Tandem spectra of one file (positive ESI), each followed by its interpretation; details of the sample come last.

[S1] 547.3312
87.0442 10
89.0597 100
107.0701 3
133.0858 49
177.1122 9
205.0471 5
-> Likely dodecaethylene glycol, OCCOCCOCCOCCOCCOCCOCCOCCOCCOCCOCCOCCO or a close isomer (C24H50O13, [M+H]+). Class: Organooxygen compounds. Estimated probability 0.82. Eluted at 177 s.
Possible structures for C24H50O13 [M+H]+ (probability): dodecaethylene glycol, OCCOCCOCCOCCOCCOCCOCCOCCOCCOCCOCCOCCO (0.49) | something else (0.51)
Annotated peaks: m/z 177.1122 C8H17O4+ | m/z 133.0858 C6H13O3+ | m/z 89.0597 C4H9O2+ | m/z 87.0442 C4H7O2+

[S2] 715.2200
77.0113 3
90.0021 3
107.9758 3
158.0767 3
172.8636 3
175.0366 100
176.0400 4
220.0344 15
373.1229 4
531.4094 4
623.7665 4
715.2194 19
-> Best ion formula, uncertain: C33H40NaO16+. This scan alone may not settle the call. Estimated probability 0.71. Eluted at 181 s.
Annotated peaks: m/z 715.2194 C33H40NaO16+ precursor | m/z 220.0344 C9H9NaO5+• | m/z 175.0366 C8H8NaO3+

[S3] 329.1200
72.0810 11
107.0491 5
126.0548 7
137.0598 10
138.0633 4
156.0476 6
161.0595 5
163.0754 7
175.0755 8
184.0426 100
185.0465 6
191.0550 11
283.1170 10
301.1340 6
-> Small ions: 137.0598 C8H9O2+, 126.0548 C6H8NO2+, 72.0810 C4H10N+. Tentative formulas, best first: C11H25N2O5S2+, score 0.26. Eluted at 184 s.

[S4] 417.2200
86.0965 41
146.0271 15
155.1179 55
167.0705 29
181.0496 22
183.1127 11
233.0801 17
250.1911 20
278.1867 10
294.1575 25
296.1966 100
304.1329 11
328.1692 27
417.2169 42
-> Small ions: 167.0705 C9H11O3+, 155.1179 C8H15N2O+, 86.0965 C5H12N+. Commonly read as 86.0965 (leucine or isoleucine immonium), though other structures fit. Eluted at 185 s.

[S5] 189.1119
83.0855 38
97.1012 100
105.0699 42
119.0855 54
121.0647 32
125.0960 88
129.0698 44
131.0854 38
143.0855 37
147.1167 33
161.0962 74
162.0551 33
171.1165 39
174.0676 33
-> Ion formula C9H17O4+; adduct and structure open. Possibly formed in the source. Eluted at 189 s.

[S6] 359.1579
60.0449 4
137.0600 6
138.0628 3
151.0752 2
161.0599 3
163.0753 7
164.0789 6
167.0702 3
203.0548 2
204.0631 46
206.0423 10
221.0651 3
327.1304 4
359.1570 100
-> Best ion formula, uncertain: C17H24N2NaO5+. This scan alone may not settle the call. Estimated probability 0.62. Eluted at 190 s.
Annotated peaks: m/z 359.1570 C17H24N2NaO5+ precursor | m/z 327.1304 C16H20N2NaO4+ (loss of CH4O) | m/z 206.0423 C8H9NNaO4+ (loss of C9H15NO) | m/z 204.0631 C9H11NNaO3+ (loss of C8H13NO2) | m/z 167.0702 C9H11O3+ (loss of C8H13N2NaO2) | m/z 163.0753 C10H11O2+ (loss of C7H13N2NaO3) | m/z 161.0599 C10H9O2+ (loss of C7H15N2NaO3) | m/z 151.0752 C9H11O2+ | m/z 137.0600 C8H9O2+ | m/z 60.0449 C2H6NO+

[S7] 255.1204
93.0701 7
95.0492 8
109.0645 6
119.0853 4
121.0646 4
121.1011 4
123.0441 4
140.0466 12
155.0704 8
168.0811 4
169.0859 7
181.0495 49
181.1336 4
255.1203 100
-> Small ions: 119.0853 C9H11+, 93.0701 C7H9+. Eluted at 191 s.

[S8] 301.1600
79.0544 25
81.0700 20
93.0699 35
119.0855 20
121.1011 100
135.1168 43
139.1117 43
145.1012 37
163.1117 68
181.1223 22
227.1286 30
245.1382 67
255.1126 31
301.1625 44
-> Small ions: 139.1117 C9H15O+, 135.1168 C10H15+, 119.0855 C9H11+, 93.0699 C7H9+, 81.0700 C6H9+, 79.0544 C6H7+. Eluted at 192 s.

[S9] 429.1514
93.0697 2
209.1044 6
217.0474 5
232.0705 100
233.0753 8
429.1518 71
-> [M+Na]+ of C21H26O8; best candidate, uncertain: COc1cc(C(O)C(CO)Oc2c(OC)cc(C=CCO)cc2OC)ccc1O. Estimated probability 0.58. Eluted at 198 s.
Possible structures for C21H26O8 [M+Na]+ (probability): COc1cc(C(O)C(CO)Oc2c(OC)cc(C=CCO)cc2OC)ccc1O (0.58) | COc1ccc(C(O)C(CO)Oc2c(OC)cc(C=CCO)cc2OC)cc1O (0.04) | something else (0.38)
Annotated peaks: m/z 429.1518 C21H26NaO8+ precursor | m/z 232.0705 C11H13NaO4+• | m/z 217.0474 C10H10NaO4+

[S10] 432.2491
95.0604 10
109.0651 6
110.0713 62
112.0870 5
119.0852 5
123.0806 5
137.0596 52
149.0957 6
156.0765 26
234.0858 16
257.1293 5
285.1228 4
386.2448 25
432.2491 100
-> Best ion formula, uncertain: C23H34N3O5+. Estimated probability 0.73. Eluted at 199 s.
Possible structures for C23H33N3O5 [M+H]+ (probability): COc1cc(CCCCCCCCCC(=O)NC(Cc2cnc[nH]2)C(=O)O)ccc1O (in silico) (0.06) | O=C(CCCCCCCCCCc1ccc(O)c(O)c1)NC(Cc1cnc[nH]1)C(=O)O (in silico) (0.03) | CCCCCC(CC(=O)CCc1ccc(O)c(OC)c1)n1cnc(CC(N)C(=O)O)c1 (in silico) (0.03) | something else (0.88)
Annotated peaks: m/z 432.2491 C23H34N3O5+ precursor | m/z 386.2448 C22H32N3O3+ (loss of CH2O2) | m/z 285.1228 C16H17N2O3+ (loss of C7H17NO2) | m/z 257.1293 C15H17N2O2+ (loss of C8H17NO3) | m/z 156.0765 C6H10N3O2+ | m/z 149.0957 C10H13O+ | m/z 137.0596 C8H9O2+ | m/z 123.0806 C8H11O+ | m/z 119.0852 C9H11+ | m/z 112.0870 C5H10N3+ | m/z 110.0713 C5H8N3+ | m/z 109.0651 C7H9O+ | m/z 95.0604 C5H7N2+

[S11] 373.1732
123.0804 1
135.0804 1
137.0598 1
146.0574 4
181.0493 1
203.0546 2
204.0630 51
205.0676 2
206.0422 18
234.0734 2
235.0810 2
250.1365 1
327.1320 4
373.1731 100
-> Best ion formula, uncertain: C18H26N2NaO5+. This ion alone may not settle the call. Estimated probability 0.70. Eluted at 205 s.
Annotated peaks: m/z 373.1731 C18H26N2NaO5+ precursor | m/z 327.1320 C16H20N2NaO4+ (loss of C2H6O) | m/z 206.0422 C8H9NNaO4+ (loss of C10H17NO) | m/z 204.0630 C9H11NNaO3+ (loss of C9H15NO2) | m/z 146.0574 C7H9NNaO+

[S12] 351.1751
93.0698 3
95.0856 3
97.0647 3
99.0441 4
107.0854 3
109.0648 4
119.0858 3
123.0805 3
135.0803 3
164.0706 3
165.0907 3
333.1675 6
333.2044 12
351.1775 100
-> Small ions: 135.0803 C9H11O+, 123.0805 C8H11O+, 119.0858 C9H11+, 109.0648 C7H9O+, 107.0854 C8H11+, 99.0441 C5H7O2+, 97.0647 C6H9O+, 95.0856 C7H11+, 93.0698 C7H9+. Eluted at 207 s.

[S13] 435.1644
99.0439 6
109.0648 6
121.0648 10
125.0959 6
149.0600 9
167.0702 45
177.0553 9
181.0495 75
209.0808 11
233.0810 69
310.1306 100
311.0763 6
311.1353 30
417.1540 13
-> Likely formula C22H26O9 ([M+H]+, ion C22H27O9+). Estimated probability 0.81. Eluted at 208 s.
Possible structures for C22H26O9 [M+H]+ (probability): Ciwujiatone, COc1cc(C(=O)C2COC(c3cc(OC)c(O)c(OC)c3)C2CO)cc(OC)c1O (0.38) | COc1cc(C(c2cc(OC)c(O)c(OC)c2)C2CC(C(=O)O)CO2)cc(OC)c1O (0.03) | something else (0.59)
Annotated peaks: m/z 417.1540 C22H25O8+ (loss of H2O) | m/z 311.0763 C14H15O8+ (loss of C8H12O) | m/z 233.0810 C13H13O4+ | m/z 209.0808 C11H13O4+ | m/z 181.0495 C9H9O4+ | m/z 177.0553 C10H9O3+ | m/z 167.0702 C9H11O3+ | m/z 149.0600 C9H9O2+ | m/z 125.0959 C8H13O+ | m/z 121.0648 C8H9O+ | m/z 109.0648 C7H9O+ | m/z 99.0439 C5H7O2+

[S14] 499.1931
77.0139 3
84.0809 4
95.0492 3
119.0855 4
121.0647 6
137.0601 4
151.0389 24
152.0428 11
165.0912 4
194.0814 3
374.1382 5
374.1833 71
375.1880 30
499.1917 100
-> Ion formula C25H32NaO9+; adduct and structure open. This ion alone may not settle the call. Eluted at 209 s.

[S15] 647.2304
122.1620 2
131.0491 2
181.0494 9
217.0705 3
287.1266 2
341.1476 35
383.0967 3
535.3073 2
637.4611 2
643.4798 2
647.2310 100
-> Likely formula C30H40O14 ([M+Na]+, ion C30H40NaO14+). Eluted at 209 s.

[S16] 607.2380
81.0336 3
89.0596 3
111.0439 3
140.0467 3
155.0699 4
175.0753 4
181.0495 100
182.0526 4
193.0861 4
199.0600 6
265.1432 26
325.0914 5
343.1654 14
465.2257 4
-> Likely formula C30H38O13 ([M+H]+, ion C30H39O13+). Estimated probability 0.88. Eluted at 210 s.
Annotated peaks: m/z 325.0914 C15H17O8+ | m/z 265.1432 C15H21O4+ | m/z 199.0600 C9H11O5+ | m/z 193.0861 C11H13O3+ | m/z 181.0495 C9H9O4+

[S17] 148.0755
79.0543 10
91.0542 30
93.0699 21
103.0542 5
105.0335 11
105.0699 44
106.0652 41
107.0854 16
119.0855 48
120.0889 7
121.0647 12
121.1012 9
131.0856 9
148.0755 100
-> Ion formula C9H10NO+; adduct and structure open. Estimated probability 0.99. Eluted at 212 s.
Annotated peaks: m/z 148.0755 C9H10NO+ precursor | m/z 121.0647 C8H9O+ (loss of HCN) | m/z 106.0652 C7H8N+ (loss of C2H2O) | m/z 105.0699 C8H9+ (loss of HNCO) | m/z 105.0335 C7H5O+ (loss of C2H5N) | m/z 103.0542 C8H7+ (loss of CH3NO) | m/z 93.0699 C7H9+ (loss of C2HNO) | m/z 91.0542 C7H7+ (loss of C2H3NO) | m/z 79.0543 C6H7+ (loss of C3H3NO)

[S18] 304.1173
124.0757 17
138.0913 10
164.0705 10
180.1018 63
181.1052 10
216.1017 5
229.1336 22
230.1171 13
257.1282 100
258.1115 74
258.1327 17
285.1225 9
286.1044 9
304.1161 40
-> Precursor loses CH2O2 to 258.1115, C2H2O3 to 230.1171. Small ions: 138.0913 C8H12NO+, 124.0757 C7H10NO+. Eluted at 212 s.

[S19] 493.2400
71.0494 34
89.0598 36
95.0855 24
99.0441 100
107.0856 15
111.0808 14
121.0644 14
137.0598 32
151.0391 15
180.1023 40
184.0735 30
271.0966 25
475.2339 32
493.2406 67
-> Small ions: 137.0598 C8H9O2+, 121.0644 C8H9O+, 111.0808 C7H11O+, 107.0856 C8H11+, 99.0441 C5H7O2+, 95.0855 C7H11+, 89.0598 C4H9O2+, 71.0494 C4H7O+. Commonly read as 89.0598 (polyethylene glycol unit), though other structures fit. Eluted at 214 s.

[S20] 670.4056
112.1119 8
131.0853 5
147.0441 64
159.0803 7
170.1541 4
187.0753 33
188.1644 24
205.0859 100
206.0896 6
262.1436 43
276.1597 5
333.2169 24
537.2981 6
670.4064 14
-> Small ions: 131.0853 C10H11+, 112.1119 C7H14N+. Tentative formulas, best first: C37H56N3O8+, score 0.23. Eluted at 214 s.

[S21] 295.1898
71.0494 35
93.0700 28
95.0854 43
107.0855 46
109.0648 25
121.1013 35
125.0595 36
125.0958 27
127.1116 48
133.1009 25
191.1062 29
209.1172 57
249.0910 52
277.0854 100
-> Likely formula C17H26O4 ([M+H]+, ion C17H27O4+). Estimated probability 0.92. Eluted at 215 s.
Annotated peaks: m/z 209.1172 C12H17O3+ (loss of C5H10O) | m/z 191.1062 C12H15O2+ (loss of C5H12O2) | m/z 133.1009 C10H13+ (loss of C7H14O4) | m/z 127.1116 C8H15O+ (loss of C9H12O3) | m/z 125.0958 C8H13O+ (loss of C9H14O3) | m/z 125.0595 C7H9O2+ (loss of C10H18O2) | m/z 109.0648 C7H9O+ (loss of C10H18O3) | m/z 107.0855 C8H11+ (loss of C9H16O4) | m/z 95.0854 C7H11+ | m/z 93.0700 C7H9+ | m/z 71.0494 C4H7O+

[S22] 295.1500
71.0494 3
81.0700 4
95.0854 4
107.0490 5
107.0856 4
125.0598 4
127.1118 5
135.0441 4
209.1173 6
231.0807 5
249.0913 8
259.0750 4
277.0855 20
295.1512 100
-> Small ions: 127.1118 C8H15O+, 125.0598 C7H9O2+, 107.0856 C8H11+, 95.0854 C7H11+, 81.0700 C6H9+, 71.0494 C4H7O+. Eluted at 217 s.

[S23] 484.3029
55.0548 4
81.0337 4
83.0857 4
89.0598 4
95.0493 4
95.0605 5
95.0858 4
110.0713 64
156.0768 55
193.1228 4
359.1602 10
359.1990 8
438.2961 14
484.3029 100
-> Likely formula C24H41N3O7 ([M+H]+, ion C24H42N3O7+). Class: Carboxylic acids and derivatives. Estimated probability 0.78. Eluted at 218 s.
Possible structures for C24H41N3O7 [M+H]+ (probability): CC(CCCCCCCCCC(=O)NC(Cc1cnc[nH]1)C(=O)O)OC1OC(C)C(O)CC1O (in silico) (0.11) | something else (0.89)
Annotated peaks: m/z 484.3029 C24H42N3O7+ precursor | m/z 438.2961 C23H40N3O5+ (loss of CH2O2) | m/z 193.1228 C12H17O2+ | m/z 156.0768 C6H10N3O2+ | m/z 110.0713 C5H8N3+ | m/z 95.0858 C7H11+ | m/z 95.0605 C5H7N2+ | m/z 95.0493 C6H7O+ | m/z 83.0857 C6H11+ | m/z 81.0337 C5H5O+ | m/z 55.0548 C4H7+

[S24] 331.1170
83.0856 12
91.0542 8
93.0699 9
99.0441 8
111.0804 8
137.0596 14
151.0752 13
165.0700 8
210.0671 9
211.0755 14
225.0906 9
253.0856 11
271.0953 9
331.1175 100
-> Likely formula C18H18O6 ([M+H]+, ion C18H19O6+). This scan alone may not settle the call. Estimated probability 0.89. Eluted at 218 s.
Possible structures for C18H18O6 [M+H]+ (probability): Ficusal, COc1cc(C2Oc3c(OC)cc(C=O)cc3C2CO)ccc1O (0.08) | COc1cc(CCc2cc(C=O)c(O)c(OC)c2)cc(C=O)c1O (0.04) | COc1cc(O)cc(C2Oc3c(OC)cc(C=O)cc3C2CO)c1 (0.03) | something else (0.85)
Annotated peaks: m/z 331.1175 C18H19O6+ precursor | m/z 253.0856 C16H13O3+ (loss of C2H6O3) | m/z 225.0906 C15H13O2+ (loss of C3H6O4) | m/z 211.0755 C14H11O2+ (loss of C4H8O4) | m/z 210.0671 C14H10O2+• | m/z 165.0700 C13H9+ (loss of C5H10O6) | m/z 151.0752 C9H11O2+ (loss of C9H8O4) | m/z 137.0596 C8H9O2+ (loss of C10H10O4) | m/z 111.0804 C7H11O+ | m/z 99.0441 C5H7O2+ | m/z 93.0699 C7H9+ | m/z 91.0542 C7H7+ | m/z 83.0856 C6H11+

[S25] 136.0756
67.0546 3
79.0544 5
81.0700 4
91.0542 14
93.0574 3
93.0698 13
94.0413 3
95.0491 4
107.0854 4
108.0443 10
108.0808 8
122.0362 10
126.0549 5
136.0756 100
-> Ion formula C8H10NO+; adduct and structure open. This scan alone may not settle the call. Estimated probability 0.98. Eluted at 218 s.
Annotated peaks: m/z 136.0756 C8H10NO+ precursor | m/z 108.0808 C7H10N+ (loss of CO) | m/z 108.0443 C6H6NO+ (loss of C2H4) | m/z 95.0491 C6H7O+ (loss of C2H3N) | m/z 94.0413 C6H6O+• | m/z 93.0698 C7H9+ (loss of HNCO) | m/z 91.0542 C7H7+ (loss of CH3NO) | m/z 81.0700 C6H9+ (loss of C2HNO) | m/z 79.0544 C6H7+ (loss of C2H3NO) | m/z 67.0546 C5H7+ (loss of C3H3NO)

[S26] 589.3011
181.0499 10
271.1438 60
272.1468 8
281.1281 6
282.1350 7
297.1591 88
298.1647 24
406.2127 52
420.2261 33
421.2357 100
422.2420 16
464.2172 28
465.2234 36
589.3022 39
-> Likely formula C33H40N4O6 ([M+H]+, ion C33H41N4O6+). Class: Tetrapyrroles and derivatives. Estimated probability 0.71. Eluted at 221 s.
Possible structures for C33H40N4O6 [M+H]+ (probability): C=CC1=C(C)C(CC2=NC(=Cc3[nH]c(CC4NC(=O)C(C)=C4CC)c(C)c3CCC(=O)O)C(CCC(=O)O)=C2C)NC1=O (0.15) | something else (0.85)
Annotated peaks: m/z 589.3022 C33H41N4O6+ precursor | m/z 464.2172 C26H30N3O5+ (loss of C7H11NO) | m/z 420.2261 C22H32N2O6+• | m/z 406.2127 C24H28N3O3+ (loss of C9H13NO3) | m/z 297.1591 C18H21N2O2+ | m/z 281.1281 C17H17N2O2+ | m/z 271.1438 C16H19N2O2+

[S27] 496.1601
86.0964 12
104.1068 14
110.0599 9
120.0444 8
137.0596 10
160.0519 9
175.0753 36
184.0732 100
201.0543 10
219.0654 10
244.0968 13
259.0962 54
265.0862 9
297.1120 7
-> Tentative formulas, best first: C26H26NO9+, score 0.75. If C26H26NO9+: main product ions: 297.1120 C18H17O4+, 265.0862 C17H13O3+, 259.0962 C15H15O4+, 244.0968 C14H14NO3+, 219.0654 C12H11O4+, 201.0543 C12H9O3+, 175.0753 C11H11O2+, 137.0596 C8H9O2+, 120.0444 C7H6NO+, 110.0599 C6H8NO+, 104.1068 C5H14NO+, 86.0964 C5H12N+. Eluted at 223 s.

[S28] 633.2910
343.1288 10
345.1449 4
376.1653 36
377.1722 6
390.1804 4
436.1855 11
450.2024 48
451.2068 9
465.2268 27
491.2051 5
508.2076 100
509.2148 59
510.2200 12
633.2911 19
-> Best ion formula, uncertain: C34H41N4O8+. Estimated probability 0.59. Eluted at 223 s.
Annotated peaks: m/z 633.2911 C34H41N4O8+ precursor | m/z 509.2148 C27H31N3O7+• | m/z 508.2076 C27H30N3O7+ (loss of C7H11NO) | m/z 491.2051 C29H31O7+ (loss of C5H10N4O) | m/z 450.2024 C25H28N3O5+ (loss of C9H13NO3) | m/z 436.1855 C24H26N3O5+ (loss of C10H15NO3) | m/z 390.1804 C23H24N3O3+ | m/z 376.1653 C22H22N3O3+ | m/z 345.1449 C18H21N2O5+ | m/z 343.1288 C18H19N2O5+

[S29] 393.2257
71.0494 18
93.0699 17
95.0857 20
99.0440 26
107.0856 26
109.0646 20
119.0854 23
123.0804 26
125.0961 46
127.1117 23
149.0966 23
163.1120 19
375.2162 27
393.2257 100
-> Best ion formula, uncertain: C20H34NaO6+. Estimated probability 0.78. Eluted at 224 s.
Annotated peaks: m/z 393.2257 C20H34NaO6+ precursor | m/z 163.1120 C11H15O+ | m/z 149.0966 C10H13O+ | m/z 127.1117 C8H15O+ | m/z 125.0961 C8H13O+ | m/z 123.0804 C8H11O+ | m/z 119.0854 C9H11+ | m/z 109.0646 C7H9O+ | m/z 107.0856 C8H11+ | m/z 99.0440 C5H7O2+ | m/z 95.0857 C7H11+ | m/z 93.0699 C7H9+ | m/z 71.0494 C4H7O+

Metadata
Species: Homo sapiens
Instrument: Q Exactive
Material: stool
Treatment: sleep restriction/sleep loss
Method: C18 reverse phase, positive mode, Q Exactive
Extract: ethanol-water (9:1)
Time: visit 2
Title: ONR Primary - Stool
